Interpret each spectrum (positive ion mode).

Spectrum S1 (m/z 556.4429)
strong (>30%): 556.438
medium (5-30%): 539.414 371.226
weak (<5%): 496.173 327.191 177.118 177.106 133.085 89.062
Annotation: Tentatively Octaethylene glycol monododecyl ether, CCCCCCCCCCCCOCCOCCOCCOCCOCCOCCOCCOCCO or a related isomer (C28H58O9, [M+NH4]+). Likely class: Organooxygen compounds. Observed at 1.5 min.
Fragment ions: 133.085 C6H13O3+ | 371.226 C16H35O9+ | 539.414 C28H59O9+ (NH3 lost) | 556.438 C28H62NO9+ (precursor)
Chance of each structure for C28H58O9 [M+NH4]+: 0.40 Octaethylene glycol monododecyl ether, CCCCCCCCCCCCOCCOCCOCCOCCOCCOCCOCCOCCO | 0.60 other

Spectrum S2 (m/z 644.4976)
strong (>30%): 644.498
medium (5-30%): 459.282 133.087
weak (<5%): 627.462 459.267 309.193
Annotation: Ion C32H70NO11+, likely [M+NH4]+ of C32H66O11; structure open. Observed at 1.6 min.
Fragment ions: 133.087 C6H13O3+ | 309.193 C14H29O7+ | 459.282 C20H43O11+ | 644.498 C32H70NO11+ (precursor)
Chance of each structure for C32H66O11 [M+NH4]+: 0.35 CCCCCCCCCCCCOCCOCCOCCOCCOCCOCCOCCOCCOCCOCCO | 0.06 CC(C)CC(C)CC(CC(C)C)OCCOCCOCCOCCOCCOCCOCCOCCOCCOCCO | 0.59 other

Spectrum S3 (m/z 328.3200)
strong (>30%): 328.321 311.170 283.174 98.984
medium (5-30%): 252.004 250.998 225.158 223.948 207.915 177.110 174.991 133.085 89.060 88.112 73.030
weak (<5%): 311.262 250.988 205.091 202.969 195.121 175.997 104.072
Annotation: Best ion formula, uncertain: C20H42NO2+. Observed at 1.6 min.

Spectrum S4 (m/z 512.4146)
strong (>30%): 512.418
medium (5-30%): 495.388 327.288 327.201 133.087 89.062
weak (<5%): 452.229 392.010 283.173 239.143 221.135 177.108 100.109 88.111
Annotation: Tentatively Dodecylheptaglycol, CCCCCCCCCCCCOCCOCCOCCOCCOCCOCCOCCO or a related isomer (C26H54O8, [M+NH4]+). A better scan would help confirm this. Observed at 1.6 min.
Fragment ions: 327.201 C14H31O8+ | 495.388 C26H55O8+ (NH3 lost) | 512.418 C26H58NO8+ (precursor)
Chance of each structure for C26H54O8 [M+NH4]+: 0.54 Dodecylheptaglycol, CCCCCCCCCCCCOCCOCCOCCOCCOCCOCCOCCO | 0.46 other

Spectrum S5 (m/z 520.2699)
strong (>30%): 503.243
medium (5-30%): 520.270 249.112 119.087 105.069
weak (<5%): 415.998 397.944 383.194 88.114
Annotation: Best ion formula, uncertain: C31H38NO6+. Observed at 1.7 min.
Fragment ions: 105.069 C8H9+ | 249.112 C14H17O4+ | 503.243 C31H35O6+ (NH3 lost) | 520.270 C31H38NO6+ (precursor)

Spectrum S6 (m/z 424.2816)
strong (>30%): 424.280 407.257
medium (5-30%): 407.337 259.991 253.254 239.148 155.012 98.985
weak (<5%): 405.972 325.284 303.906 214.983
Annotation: Losses from the precursor: NH3 to 407.257. Tentative formulas, best first: C20H43NO6P+, score 0.61; C22H38N3O5+, score 0.19; C25H39NNaO3+, score 0.12. Under C20H43NO6P+: fragment formulas: 407.257 C20H40O6P+, 253.254 C17H33O+, 98.985 H4O4P+. Observed at 1.7 min.

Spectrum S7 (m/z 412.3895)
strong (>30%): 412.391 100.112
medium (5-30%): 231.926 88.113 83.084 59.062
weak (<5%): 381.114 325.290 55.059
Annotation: Low-mass fragments fit 100.112 C6H14N+, 88.113 C5H14N+. Tentative formulas, best first: C29H50N+, score 0.39; C24H50N3O2+, score 0.13. Observed at 1.8 min.

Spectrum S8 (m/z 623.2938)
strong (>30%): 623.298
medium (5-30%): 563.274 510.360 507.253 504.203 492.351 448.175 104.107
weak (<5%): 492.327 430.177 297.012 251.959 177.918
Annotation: Losses from the precursor: C2H4O2 to 563.274. Low-mass fragments fit 104.107 C5H14NO+. Commonly read as 104.107 (choline), though other structures fit. Observed at 1.9 min.

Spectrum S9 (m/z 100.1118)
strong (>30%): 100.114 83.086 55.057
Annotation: The ion is C6H14N+. Observed at 2.2 min.

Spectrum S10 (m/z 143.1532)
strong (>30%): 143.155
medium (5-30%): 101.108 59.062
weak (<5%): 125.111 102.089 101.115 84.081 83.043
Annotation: Ion C8H19N2+, likely [M+H]+ of C8H18N2; structure open. Likely class: Organonitrogen compounds. Observed at 2.2 min.
Fragment ions: 59.062 C2H7N2+ (C6H12 lost) | 84.081 C5H10N+ (C3H9N lost) | 101.108 C5H13N2+ (C3H6 lost) | 143.155 C8H19N2+ (precursor)
Chance of each structure for C8H18N2 [M+H]+: 0.06 N,N'-di(propan-2-yl)ethene-1,2-diamine, CC(C)NC=CNC(C)C | 0.06 N,N'-di(propan-2-yl)ethanimidamide, CC(=NC(C)C)NC(C)C | 0.88 other

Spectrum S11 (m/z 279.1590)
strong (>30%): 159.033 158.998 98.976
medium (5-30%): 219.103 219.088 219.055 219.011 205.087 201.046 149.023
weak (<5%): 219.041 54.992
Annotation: Reads as calcium adduct ion (CaC10H27N2O4+). Observed at 2.2 min.

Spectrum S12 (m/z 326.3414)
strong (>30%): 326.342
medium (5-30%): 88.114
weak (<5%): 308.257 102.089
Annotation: Best ion formula, uncertain: C21H44NO+. A better scan would help confirm this. Observed at 2.2 min.

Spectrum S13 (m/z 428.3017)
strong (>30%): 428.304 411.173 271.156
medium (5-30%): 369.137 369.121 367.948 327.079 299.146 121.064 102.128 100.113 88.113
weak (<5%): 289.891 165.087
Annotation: Low-mass fragments fit 102.128 C6H16N+, 100.113 C6H14N+, 88.113 C5H14N+. Observed at 2.3 min.

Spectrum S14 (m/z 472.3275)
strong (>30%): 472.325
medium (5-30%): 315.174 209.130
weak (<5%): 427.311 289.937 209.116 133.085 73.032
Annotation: Best ion formula, uncertain: C25H46NO7+. A better scan would help confirm this. Observed at 2.3 min.

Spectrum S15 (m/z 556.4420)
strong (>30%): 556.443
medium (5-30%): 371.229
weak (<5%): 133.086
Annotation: Ion C28H62NO9+, likely [M+NH4]+ of C28H58O9; structure open. Likely class: Organooxygen compounds. A better scan would help confirm this. Observed at 2.3 min.
Fragment ions: 133.086 C6H13O3+ | 371.229 C16H35O9+ | 556.443 C28H62NO9+ (precursor)
Chance of each structure for C28H58O9 [M+NH4]+: 0.37 Octaethylene glycol monododecyl ether, CCCCCCCCCCCCOCCOCCOCCOCCOCCOCCOCCOCCO | 0.63 other

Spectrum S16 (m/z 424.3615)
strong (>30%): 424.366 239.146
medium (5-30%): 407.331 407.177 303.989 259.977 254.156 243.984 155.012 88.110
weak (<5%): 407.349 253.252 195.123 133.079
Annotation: Best ion formula, uncertain: C22H50NO6+. Observed at 2.4 min.

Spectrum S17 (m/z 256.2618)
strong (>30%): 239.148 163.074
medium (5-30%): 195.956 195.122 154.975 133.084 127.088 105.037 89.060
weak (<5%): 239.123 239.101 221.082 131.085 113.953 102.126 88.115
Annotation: Unassigned. Observed at 2.4 min.

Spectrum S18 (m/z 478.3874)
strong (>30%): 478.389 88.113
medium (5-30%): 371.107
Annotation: Best ion formula, uncertain: C29H52NO4+. Likely class: Steroids and steroid derivatives. A better scan would help confirm this. Observed at 2.4 min.
Fragment ions: 88.113 C5H14N+ | 478.389 C29H52NO4+ (precursor)

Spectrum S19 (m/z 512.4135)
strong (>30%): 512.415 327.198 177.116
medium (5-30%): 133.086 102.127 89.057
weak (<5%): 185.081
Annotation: The ion is C26H58NO8+. Observed at 2.5 min.

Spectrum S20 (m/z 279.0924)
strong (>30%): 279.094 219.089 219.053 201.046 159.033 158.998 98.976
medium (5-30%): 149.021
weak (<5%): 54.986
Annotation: Reads as metal adduct ion. Observed at 2.5 min.

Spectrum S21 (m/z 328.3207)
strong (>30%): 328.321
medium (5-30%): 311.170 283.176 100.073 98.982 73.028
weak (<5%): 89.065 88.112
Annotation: Low-mass fragments fit 88.112 C5H14N+, 73.028 C3H5O2+. Observed at 2.5 min.

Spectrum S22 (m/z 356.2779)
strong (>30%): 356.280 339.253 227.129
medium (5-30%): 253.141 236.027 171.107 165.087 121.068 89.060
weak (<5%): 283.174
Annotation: Tentatively CC(C)(C)CC(C)(C)c1ccc(OCCOCCOCCO)cc1 or a related isomer (C20H34O4, [M+NH4]+). Observed at 2.5 min.
Fragment ions: 227.129 C12H19O4+ | 339.253 C20H35O4+ (NH3 lost) | 356.280 C20H38NO4+ (precursor)
Chance of each structure for C20H34O4 [M+NH4]+: 0.36 CC(C)(C)CC(C)(C)c1ccc(OCCOCCOCCO)cc1 | 0.64 other

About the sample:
Sample: run type: standard; material: lipid standards; method: QTOF positive mode
Dataset: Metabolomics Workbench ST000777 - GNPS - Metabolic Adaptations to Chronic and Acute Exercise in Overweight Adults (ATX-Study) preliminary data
